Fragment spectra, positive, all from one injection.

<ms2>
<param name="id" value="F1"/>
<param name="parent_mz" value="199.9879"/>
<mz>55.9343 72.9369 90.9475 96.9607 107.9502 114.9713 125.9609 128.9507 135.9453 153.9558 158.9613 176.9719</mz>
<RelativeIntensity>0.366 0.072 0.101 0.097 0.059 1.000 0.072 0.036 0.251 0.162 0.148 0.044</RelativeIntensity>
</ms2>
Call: Reads as inorganic or metal-containing ion. Confidence 0.80. Observed at 2.8 min.

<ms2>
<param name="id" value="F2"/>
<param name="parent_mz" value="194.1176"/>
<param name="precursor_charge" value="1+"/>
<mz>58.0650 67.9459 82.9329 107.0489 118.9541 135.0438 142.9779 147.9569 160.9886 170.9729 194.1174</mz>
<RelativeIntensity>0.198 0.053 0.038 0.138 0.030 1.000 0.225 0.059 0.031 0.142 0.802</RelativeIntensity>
<ion>"C3H8N+" "" "" "C7H7O+ loss of C4H9NO" "" "C8H7O2+ loss of C3H9N" "" "" "" "" "C11H16NO2+ (precursor)"</ion>
</ms2>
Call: C11H16NO2+; most likely C11H16NO2 as [M]+. No structure assigned. Confidence 0.84. Observed at 2.8 min.
Chance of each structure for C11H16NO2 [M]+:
  55% (4-carboxyphenyl)methyl-trimethylazanium, C[N+](C)(C)Cc1ccc(C(=O)O)cc1
  6% (3-carboxyphenyl)methyl-trimethylazanium, C[N+](C)(C)Cc1cccc(C(=O)O)c1
  39% none of these

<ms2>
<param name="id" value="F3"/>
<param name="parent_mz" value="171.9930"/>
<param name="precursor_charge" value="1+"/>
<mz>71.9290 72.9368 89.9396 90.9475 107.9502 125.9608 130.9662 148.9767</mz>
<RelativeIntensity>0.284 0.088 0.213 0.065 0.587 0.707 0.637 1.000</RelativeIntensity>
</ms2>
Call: Reads as inorganic or metal-containing ion. Confidence 0.80. Observed at 2.8 min.

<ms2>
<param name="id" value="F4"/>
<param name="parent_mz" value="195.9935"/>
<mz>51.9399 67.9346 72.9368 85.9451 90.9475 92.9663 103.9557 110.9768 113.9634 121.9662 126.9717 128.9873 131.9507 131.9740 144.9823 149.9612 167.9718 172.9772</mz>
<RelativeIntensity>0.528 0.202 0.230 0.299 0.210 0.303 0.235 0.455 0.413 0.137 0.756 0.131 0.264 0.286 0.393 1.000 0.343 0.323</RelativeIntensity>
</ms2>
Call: Reads as inorganic or metal-containing ion. Confidence 0.80. Observed at 2.8 min.

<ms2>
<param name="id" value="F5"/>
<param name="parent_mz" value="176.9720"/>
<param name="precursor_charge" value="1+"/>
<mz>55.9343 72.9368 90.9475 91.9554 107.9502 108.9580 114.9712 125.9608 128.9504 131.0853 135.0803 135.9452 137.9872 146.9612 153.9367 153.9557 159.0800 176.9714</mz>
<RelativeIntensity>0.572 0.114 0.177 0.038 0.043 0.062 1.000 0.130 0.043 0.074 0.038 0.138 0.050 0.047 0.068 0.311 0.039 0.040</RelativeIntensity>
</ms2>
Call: Reads as inorganic or metal-containing ion. Confidence 0.80. Observed at 2.8 min.

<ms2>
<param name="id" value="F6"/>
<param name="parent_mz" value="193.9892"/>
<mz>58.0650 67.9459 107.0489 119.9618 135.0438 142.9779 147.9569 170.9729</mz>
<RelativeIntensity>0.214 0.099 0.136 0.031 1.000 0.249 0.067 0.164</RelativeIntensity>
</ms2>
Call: Probably not a sample metabolite as such: calcium adduct ion, CaC4H9NO3Cl+. Confidence 0.58. Observed at 2.8 min.

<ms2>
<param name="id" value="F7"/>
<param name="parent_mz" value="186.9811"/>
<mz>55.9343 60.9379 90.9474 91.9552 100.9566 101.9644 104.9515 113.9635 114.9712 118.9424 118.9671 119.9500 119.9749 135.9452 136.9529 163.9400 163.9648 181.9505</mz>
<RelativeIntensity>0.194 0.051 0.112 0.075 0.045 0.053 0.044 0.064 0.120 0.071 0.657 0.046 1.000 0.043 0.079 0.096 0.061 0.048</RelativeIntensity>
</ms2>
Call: Reads as inorganic or metal-containing ion. Confidence 0.80. Observed at 2.8 min.

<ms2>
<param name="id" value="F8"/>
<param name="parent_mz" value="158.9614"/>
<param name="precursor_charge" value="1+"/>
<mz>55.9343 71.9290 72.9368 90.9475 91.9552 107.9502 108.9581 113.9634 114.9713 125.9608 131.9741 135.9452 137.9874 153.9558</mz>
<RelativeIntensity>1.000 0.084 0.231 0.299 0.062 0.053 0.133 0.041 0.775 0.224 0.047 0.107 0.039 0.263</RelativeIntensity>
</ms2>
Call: Reads as inorganic or metal-containing ion. Confidence 0.80. Observed at 2.9 min.

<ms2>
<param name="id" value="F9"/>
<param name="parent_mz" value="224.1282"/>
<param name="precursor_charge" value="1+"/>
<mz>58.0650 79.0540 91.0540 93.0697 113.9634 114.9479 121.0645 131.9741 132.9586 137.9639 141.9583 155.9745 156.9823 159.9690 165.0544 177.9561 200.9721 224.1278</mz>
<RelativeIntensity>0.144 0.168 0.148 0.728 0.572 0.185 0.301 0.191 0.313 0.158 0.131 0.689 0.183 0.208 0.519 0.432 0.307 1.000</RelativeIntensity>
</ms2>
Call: Composition C12H18NO3+; not identified further. Some main peaks are unassigned, so the spectrum may be mixed. Observed at 2.9 min.

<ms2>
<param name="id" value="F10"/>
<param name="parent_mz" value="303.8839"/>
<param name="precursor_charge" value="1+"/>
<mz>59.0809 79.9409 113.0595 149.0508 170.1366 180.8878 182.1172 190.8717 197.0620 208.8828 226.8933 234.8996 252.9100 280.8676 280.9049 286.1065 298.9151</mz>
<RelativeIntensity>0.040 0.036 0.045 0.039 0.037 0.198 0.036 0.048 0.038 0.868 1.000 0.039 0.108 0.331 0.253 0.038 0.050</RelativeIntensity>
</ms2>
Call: Reads as inorganic or metal-containing ion. Confidence 0.80. Observed at 2.9 min.

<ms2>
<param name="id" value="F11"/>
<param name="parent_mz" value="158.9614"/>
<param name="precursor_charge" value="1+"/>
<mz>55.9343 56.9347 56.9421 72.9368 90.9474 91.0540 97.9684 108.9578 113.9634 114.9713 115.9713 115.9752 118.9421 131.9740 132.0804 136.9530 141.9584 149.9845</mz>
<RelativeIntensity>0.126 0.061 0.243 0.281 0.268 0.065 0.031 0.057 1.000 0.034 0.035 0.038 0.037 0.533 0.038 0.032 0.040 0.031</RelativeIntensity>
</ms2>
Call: Reads as inorganic or metal-containing ion. Confidence 0.80. Observed at 2.9 min.

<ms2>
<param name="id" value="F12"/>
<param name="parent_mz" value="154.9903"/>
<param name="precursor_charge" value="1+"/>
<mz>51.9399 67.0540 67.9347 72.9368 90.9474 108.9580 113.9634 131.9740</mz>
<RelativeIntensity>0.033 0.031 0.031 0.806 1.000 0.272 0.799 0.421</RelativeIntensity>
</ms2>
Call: Reads as inorganic or metal-containing ion. Confidence 0.80. Observed at 2.9 min.

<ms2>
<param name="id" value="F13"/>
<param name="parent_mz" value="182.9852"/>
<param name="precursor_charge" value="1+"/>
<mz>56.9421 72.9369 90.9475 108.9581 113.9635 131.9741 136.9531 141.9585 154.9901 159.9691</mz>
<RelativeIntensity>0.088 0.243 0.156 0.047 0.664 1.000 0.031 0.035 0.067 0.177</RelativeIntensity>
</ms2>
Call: Reads as inorganic or metal-containing ion. Confidence 0.80. Observed at 2.9 min.

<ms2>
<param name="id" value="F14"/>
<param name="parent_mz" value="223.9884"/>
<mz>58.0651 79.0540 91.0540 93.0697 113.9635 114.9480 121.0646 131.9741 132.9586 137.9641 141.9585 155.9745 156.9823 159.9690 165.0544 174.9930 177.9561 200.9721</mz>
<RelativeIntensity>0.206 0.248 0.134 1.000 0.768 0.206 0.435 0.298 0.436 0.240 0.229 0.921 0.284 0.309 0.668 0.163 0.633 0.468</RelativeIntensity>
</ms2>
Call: Reads as inorganic or metal-containing ion. Confidence 0.80. Observed at 2.9 min.

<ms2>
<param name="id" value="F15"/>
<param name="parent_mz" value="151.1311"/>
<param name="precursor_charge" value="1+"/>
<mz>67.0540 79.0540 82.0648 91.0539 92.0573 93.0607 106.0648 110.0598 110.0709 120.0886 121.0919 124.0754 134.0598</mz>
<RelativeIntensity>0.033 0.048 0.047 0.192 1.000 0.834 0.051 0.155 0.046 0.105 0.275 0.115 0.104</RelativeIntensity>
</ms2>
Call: Losses from the precursor: CH5N to 120.0886, C3H9N to 92.0573. No formula scored well. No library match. Observed at 2.9 min.

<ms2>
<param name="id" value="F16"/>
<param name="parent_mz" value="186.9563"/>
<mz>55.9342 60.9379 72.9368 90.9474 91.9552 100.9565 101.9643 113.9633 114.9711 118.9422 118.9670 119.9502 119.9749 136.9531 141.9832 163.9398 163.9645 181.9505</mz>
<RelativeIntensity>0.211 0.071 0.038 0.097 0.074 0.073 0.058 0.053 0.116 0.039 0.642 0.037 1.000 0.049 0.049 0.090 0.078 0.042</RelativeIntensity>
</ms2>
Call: Reads as inorganic or metal-containing ion. Confidence 0.80. Observed at 2.9 min.

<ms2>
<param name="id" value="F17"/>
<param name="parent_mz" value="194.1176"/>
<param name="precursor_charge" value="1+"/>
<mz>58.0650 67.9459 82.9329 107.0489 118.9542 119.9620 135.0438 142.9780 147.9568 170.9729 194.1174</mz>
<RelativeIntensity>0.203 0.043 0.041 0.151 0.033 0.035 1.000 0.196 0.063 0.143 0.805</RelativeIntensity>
<ion>"C3H8N+" "" "" "C7H7O+ loss of C4H9NO" "" "" "C8H7O2+ loss of C3H9N" "" "" "" "C11H16NO2+ (precursor)"</ion>
</ms2>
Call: Composition C11H16NO2+; not identified further. A better scan would help confirm this. Confidence 0.97. Observed at 2.9 min.

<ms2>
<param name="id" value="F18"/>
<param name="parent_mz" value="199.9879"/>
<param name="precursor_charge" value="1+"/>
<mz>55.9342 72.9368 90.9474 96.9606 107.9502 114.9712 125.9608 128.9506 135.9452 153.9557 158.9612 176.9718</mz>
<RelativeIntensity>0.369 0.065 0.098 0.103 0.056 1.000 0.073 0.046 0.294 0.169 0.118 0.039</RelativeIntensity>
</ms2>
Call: Reads as inorganic or metal-containing ion. Confidence 0.80. Observed at 2.9 min.

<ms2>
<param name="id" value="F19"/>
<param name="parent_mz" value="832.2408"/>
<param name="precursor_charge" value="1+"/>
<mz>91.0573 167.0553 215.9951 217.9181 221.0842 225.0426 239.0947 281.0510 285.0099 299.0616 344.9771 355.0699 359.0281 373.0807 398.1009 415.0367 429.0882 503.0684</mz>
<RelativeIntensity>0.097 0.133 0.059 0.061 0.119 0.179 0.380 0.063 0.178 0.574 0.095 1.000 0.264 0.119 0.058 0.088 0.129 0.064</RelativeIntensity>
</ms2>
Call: Reads as siloxane background ion. Confidence 0.95. Observed at 2.9 min.

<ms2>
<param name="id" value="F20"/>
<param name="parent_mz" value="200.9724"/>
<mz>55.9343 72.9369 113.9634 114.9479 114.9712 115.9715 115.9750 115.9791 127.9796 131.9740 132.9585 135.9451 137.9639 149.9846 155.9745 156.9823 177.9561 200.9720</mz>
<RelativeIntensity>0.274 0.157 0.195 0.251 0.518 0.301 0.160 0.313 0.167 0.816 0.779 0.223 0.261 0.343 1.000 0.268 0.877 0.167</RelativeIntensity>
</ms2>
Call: Reads as inorganic or metal-containing ion. Confidence 0.80. Observed at 2.9 min.

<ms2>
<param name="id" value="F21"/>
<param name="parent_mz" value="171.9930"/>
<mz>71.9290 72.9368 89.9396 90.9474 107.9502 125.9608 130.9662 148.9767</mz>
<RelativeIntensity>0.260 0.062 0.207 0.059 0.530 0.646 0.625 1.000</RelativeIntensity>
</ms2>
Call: Reads as inorganic or metal-containing ion. Confidence 0.80. Observed at 2.9 min.

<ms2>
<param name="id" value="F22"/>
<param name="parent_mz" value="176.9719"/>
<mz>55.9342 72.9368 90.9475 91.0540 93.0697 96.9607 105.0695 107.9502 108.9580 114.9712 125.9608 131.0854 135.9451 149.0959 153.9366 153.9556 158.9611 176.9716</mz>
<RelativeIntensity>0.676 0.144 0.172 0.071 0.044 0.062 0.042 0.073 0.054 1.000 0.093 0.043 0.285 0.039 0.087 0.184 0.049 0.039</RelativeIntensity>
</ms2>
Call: Reads as inorganic or metal-containing ion. Confidence 0.80. Observed at 2.9 min.

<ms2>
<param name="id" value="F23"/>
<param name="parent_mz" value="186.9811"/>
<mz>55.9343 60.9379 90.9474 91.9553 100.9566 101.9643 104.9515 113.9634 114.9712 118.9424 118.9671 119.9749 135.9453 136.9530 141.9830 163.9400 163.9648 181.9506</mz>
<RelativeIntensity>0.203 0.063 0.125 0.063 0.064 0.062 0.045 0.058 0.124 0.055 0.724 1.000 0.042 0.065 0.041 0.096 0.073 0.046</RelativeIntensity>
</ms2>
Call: Reads as inorganic or metal-containing ion. Confidence 0.80. Observed at 3.0 min.

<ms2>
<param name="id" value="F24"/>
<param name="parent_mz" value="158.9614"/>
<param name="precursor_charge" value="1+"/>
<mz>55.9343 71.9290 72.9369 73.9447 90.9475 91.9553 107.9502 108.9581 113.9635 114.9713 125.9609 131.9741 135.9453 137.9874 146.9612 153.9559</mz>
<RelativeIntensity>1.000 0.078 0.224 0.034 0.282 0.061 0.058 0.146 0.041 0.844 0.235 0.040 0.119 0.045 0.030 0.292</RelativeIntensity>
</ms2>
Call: Reads as inorganic or metal-containing ion. Confidence 0.80. Observed at 3.0 min.

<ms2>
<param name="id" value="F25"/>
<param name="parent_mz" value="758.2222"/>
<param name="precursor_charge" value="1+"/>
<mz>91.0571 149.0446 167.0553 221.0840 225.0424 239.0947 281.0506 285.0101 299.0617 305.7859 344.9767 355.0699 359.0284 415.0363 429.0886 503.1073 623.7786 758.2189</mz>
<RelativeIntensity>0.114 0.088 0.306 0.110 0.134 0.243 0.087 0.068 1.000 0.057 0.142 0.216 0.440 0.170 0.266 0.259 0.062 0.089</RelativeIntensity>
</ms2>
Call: Reads as siloxane background ion. Confidence 0.95. Observed at 3.0 min.

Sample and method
Instrument: Orbitrap Fusion Lumos
Run type: blank
Method: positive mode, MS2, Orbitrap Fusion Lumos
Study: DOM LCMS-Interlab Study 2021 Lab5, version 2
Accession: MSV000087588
